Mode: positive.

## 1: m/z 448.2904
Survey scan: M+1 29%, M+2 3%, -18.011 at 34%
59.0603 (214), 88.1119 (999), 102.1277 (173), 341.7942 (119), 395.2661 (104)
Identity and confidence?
By mass alone: 102.1277 C6H16N+, 88.1119 C5H14N+, 59.0603 C2H7N2+. No formula scored well. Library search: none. RT 18.9 min. CE 30.

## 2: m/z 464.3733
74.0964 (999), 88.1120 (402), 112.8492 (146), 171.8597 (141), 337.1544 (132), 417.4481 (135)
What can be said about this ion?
Ion formula probably C28H50NO4+. Estimated probability 0.79. The spectrum may be mixed. RT 18.8 min. CE 30.
Peak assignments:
m/z 74.0964 C4H12N+
m/z 88.1120 C5H14N+

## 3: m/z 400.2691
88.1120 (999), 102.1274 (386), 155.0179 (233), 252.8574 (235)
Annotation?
Ion formula probably C21H38NO6+. This ion alone may not settle the call. Estimated probability 0.72. The spectrum may be mixed. RT 18.9 min. CE 30.
Peak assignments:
m/z 88.1120 C5H14N+
m/z 102.1274 C6H16N+

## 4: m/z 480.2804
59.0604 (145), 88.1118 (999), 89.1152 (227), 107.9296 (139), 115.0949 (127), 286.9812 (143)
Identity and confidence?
By mass alone: 88.1118 C5H14N+, 59.0604 C2H7N2+. No formula scored well. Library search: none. The spectrum may be mixed. RT 18.9 min. CE 30.

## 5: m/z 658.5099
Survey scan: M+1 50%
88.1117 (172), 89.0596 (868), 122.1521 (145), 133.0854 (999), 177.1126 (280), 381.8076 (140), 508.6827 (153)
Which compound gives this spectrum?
Ion formula probably C33H72NO11+. Estimated probability 0.63. RT 18.9 min. CE 30.
Peak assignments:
m/z 89.0596 C4H9O2+
m/z 133.0854 C6H13O3+
m/z 177.1126 C8H17O4+
Possible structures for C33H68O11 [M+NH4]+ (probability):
0.16 C13-Alcohol-10-ethoxylate, CCCCCCCCCCCCCOCCOCCOCCOCCOCCOCCOCCOCCOCCOCCO
0.84 not listed

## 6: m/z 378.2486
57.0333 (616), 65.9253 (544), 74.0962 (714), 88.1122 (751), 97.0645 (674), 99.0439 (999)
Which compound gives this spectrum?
Ion formula probably C18H36NO7+. This scan alone may not settle the call. Estimated probability 0.86. The spectrum may be mixed. RT 18.8 min. CE 30.
Peak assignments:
m/z 57.0333 C3H5O+
m/z 74.0962 C4H12N+
m/z 88.1122 C5H14N+
m/z 97.0645 C6H9O+
m/z 99.0439 C5H7O2+

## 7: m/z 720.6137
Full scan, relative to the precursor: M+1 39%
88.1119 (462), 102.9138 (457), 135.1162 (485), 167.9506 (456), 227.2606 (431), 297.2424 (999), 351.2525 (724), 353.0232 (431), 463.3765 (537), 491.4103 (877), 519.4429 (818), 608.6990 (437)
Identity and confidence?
Ion formula probably C44H82NO6+. This scan alone may not settle the call. Estimated probability 0.75. RT 18.9 min. CE 30.
Peak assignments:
m/z 135.1162 C10H15+
m/z 297.2424 C18H33O3+
m/z 351.2525 C21H35O4+
m/z 463.3765 C29H51O4+

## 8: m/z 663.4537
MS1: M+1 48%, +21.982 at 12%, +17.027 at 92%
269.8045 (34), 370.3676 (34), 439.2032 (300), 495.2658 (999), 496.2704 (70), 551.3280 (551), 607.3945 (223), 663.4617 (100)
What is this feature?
Likely Tris(2,4-di-tert-butylphenyl)phosphate, CC(C)(C)c1ccc(OP(=O)(Oc2ccc(C(C)(C)C)cc2C(C)(C)C)Oc2ccc(C(C)(C)C)cc2C(C)(C)C)c(C(C)(C)C)c1 (C42H63O4P, [M+H]+). Likely class: Organic phosphoric acids and derivatives. Estimated probability 0.82. RT 18.9 min. CE 30.
Peak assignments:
m/z 439.2032 C26H32O4P+
m/z 495.2658 C30H40O4P+
m/z 551.3280 C34H48O4P+
Possible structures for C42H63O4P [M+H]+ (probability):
0.82 Tris(2,4-di-tert-butylphenyl)phosphate, CC(C)(C)c1ccc(OP(=O)(Oc2ccc(C(C)(C)C)cc2C(C)(C)C)Oc2ccc(C(C)(C)C)cc2C(C)(C)C)c(C(C)(C)C)c1
0.18 not listed

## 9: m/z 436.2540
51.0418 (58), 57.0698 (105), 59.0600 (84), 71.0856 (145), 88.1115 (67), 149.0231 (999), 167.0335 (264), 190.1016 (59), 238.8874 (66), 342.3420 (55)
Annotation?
By mass alone: 88.1115 C5H14N+, 71.0856 C5H11+, 59.0600 C2H7N2+, 57.0698 C4H9+. No formula scored well. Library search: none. The spectrum may be mixed. RT 18.8 min. CE 30.

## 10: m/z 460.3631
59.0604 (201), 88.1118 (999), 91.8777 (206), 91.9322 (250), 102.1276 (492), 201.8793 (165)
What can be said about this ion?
The ion is C25H50NO6+. This scan alone may not settle the call. Estimated probability 0.95. The spectrum may be mixed. RT 18.9 min. CE 30.

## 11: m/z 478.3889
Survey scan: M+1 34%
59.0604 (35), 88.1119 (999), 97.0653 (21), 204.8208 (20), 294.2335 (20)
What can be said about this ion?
Ion formula probably C29H52NO4+. Estimated probability 0.76. RT 18.9 min. CE 30.
Peak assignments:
m/z 88.1119 C5H14N+

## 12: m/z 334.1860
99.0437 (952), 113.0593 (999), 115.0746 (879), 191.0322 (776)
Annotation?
Ion formula probably C15H28NO7+. Estimated probability 0.85. The spectrum may be mixed. RT 18.9 min. CE 30.
Peak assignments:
m/z 99.0437 C5H7O2+
m/z 113.0593 C6H9O2+
m/z 115.0746 C6H11O2+

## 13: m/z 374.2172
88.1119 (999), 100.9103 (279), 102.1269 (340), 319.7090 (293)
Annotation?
Ion formula probably C18H32NO7+. This scan alone may not settle the call. Estimated probability 0.85. The spectrum may be mixed. RT 18.9 min. CE 30.
Peak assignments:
m/z 88.1119 C5H14N+
m/z 102.1269 C6H16N+

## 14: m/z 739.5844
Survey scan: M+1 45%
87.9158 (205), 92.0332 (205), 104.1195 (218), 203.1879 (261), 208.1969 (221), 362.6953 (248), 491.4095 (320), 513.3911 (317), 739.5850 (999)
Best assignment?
Ion formula probably C45H80NaO6+. RT 18.8 min. CE 30.

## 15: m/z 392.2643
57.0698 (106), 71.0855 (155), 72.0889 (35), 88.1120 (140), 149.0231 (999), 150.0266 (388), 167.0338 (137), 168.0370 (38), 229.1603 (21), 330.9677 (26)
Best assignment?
Ion formula probably C19H38NO7+. This ion alone may not settle the call. Estimated probability 0.78. The spectrum may be mixed. RT 18.9 min. CE 30.
Peak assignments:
m/z 57.0698 C4H9+
m/z 71.0855 C5H11+
m/z 88.1120 C5H14N+
m/z 149.0231 C8H5O3+
m/z 167.0338 C8H7O4+

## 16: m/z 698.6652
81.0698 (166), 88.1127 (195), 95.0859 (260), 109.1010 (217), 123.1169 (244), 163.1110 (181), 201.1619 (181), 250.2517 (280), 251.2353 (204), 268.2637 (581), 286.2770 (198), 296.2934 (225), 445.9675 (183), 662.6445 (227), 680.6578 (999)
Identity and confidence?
Ion formula probably C43H88NO5+. Estimated probability 0.89. The spectrum may be mixed. RT 18.9 min. CE 30.
Peak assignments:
m/z 81.0698 C6H9+
m/z 88.1127 C5H14N+
m/z 95.0859 C7H11+
m/z 109.1010 C8H13+
m/z 123.1169 C9H15+
m/z 163.1110 C11H15O+
m/z 250.2517 C17H32N+
m/z 268.2637 C17H34NO+
m/z 296.2934 C19H38NO+
m/z 662.6445 C43H84NO3+ (loss of 2 H2O)

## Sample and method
Sample origin: Caenorhabditis elegans
MS platform: Thermo Orbitrap ID-X Tribrid
Sample: medium: NGM plates with OP50, 51 mM NaCl; genotype: osm-8(dr170) mutant; time: day 1 adult; material: whole worms (day 1 adults); method: positive mode lipidomics, C18; sample source: C.Elegans tissue
Title: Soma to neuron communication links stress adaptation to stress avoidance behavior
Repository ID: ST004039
